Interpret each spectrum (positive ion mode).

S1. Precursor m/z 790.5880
VS, > 50 %:
59.0496 [C3H7O+]
S, 20–50 %:
117.0909 [C6H13O2+]
M, 5–20 %:
57.0339 [C3H5O+], 115.0753 [C6H11O2+], 175.1326 [C9H19O3+]
W, ≤ 5 %:
60.0529, 101.0960, 118.0944, 233.1750, 447.3474
Likely CC(O)COC(C)COC(C)COC(C)COC(C)COC(C)COC(C)COC(C)COC(C)COC(C)COC(C)COC(C)COC(C)CO (C39H80O14, [M+NH4]+). Class: Organooxygen compounds. Retention time: 5.1 min.
Candidates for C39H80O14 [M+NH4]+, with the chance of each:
- CC(O)COC(C)COC(C)COC(C)COC(C)COC(C)COC(C)COC(C)COC(C)COC(C)COC(C)COC(C)COC(C)CO, p=0.77
- none of these, p=0.23

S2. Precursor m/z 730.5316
VS, > 50 %:
59.0496 [C3H7O+]
S, 20–50 %:
115.0752 [C6H11O2+], 117.0909 [C6H13O2+]
M, 5–20 %:
57.0339 [C3H5O+], 175.1327 [C9H19O3+]
W, ≤ 5 %:
64.9778, 97.0644 [C6H9O+], 116.0789, 312.2447, 603.6387
Tentative composition C36H76NO13+. Retention time: 5.1 min.
Candidates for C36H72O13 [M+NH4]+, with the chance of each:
- CC(O)COC(C)COC(C)COC(C)COC(C)COC(C)COC(C)COC(C)COC(C)COC(C)COC(C)COCC1CO1 (in silico), p=0.12
- none of these, p=0.88

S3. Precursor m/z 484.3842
VS, > 50 %:
89.0596 [C4H9O2+]
S, 20–50 %:
71.0859 [C5H11+], 85.1013 [C6H13+], 133.0857 [C6H13O3+]
M, 5–20 %:
57.0704 [C4H9+], 64.9779, 181.7899, 388.7495, 420.7887, 482.5046
Tentatively CCCCCCCCCCOCCOCCOCCOCCOCCOCCOCCO or a related isomer (C24H50O8, [M+NH4]+). Class: Organooxygen compounds. Retention time: 5.1 min.
Candidates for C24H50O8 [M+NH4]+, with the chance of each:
- CCCCCCCCCCOCCOCCOCCOCCOCCOCCOCCO, p=0.69
- none of these, p=0.31

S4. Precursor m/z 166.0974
VS, > 50 %:
84.9598, 124.0869 [C6H10N3+ (C2H2O lost)]
S, 20–50 %:
166.0974 [C8H12N3O+ (precursor)]
M, 5–20 %:
83.0605 [C4H7N2+ (C4H5NO lost)], 102.9702, 125.0708 [C6H9N2O+ (C2H3N lost)], 125.0821, 125.0904, 148.0867 [C8H10N3+ (H2O lost)], 149.0234
Ion C8H12N3O+, likely [M+H]+ of C8H11N3O; structure open. Retention time: 5.1 min.
Candidates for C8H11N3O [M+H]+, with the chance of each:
- N-(2,4-diaminophenyl)acetamide, CC(=O)Nc1ccc(N)cc1N, p=0.08
- CC(=O)Nc1cnc(C)nc1C (in silico), p=0.05
- N-(2,5-dimethylpyrimidin-4-yl)acetamide, CC(=O)Nc1nc(C)ncc1C (in silico), p=0.03
- none of these, p=0.84

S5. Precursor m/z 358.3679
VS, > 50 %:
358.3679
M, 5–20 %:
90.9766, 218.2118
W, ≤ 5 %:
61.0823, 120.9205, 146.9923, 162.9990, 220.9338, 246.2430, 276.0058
Tentative composition C22H48NO2+. Retention time: 5.1 min.

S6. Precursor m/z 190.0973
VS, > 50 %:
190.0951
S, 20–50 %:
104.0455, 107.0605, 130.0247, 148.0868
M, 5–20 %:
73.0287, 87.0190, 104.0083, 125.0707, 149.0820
Neutral losses: C2H2O to 148.0868. Formula: undetermined. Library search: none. Retention time: 5.2 min.

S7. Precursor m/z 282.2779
VS, > 50 %:
242.2840
S, 20–50 %:
57.0702 [C4H9+], 69.0703 [C5H9+], 71.0856 [C5H11+], 83.0856 [C6H11+], 95.0853 [C7H11+], 282.2784 [C18H36NO+ (precursor)]
M, 5–20 %:
97.1011 [C7H13+], 109.1011 [C8H13+], 135.1166 [C10H15+]
Tentative composition C18H36NO+. This scan alone may not settle the call. Retention time: 5.2 min.

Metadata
MS platform: Q Exactive
Study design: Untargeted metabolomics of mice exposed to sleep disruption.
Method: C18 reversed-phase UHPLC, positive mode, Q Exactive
Run type: blank
Title: ONR MouseStudy
Keywords: Sleep disruption
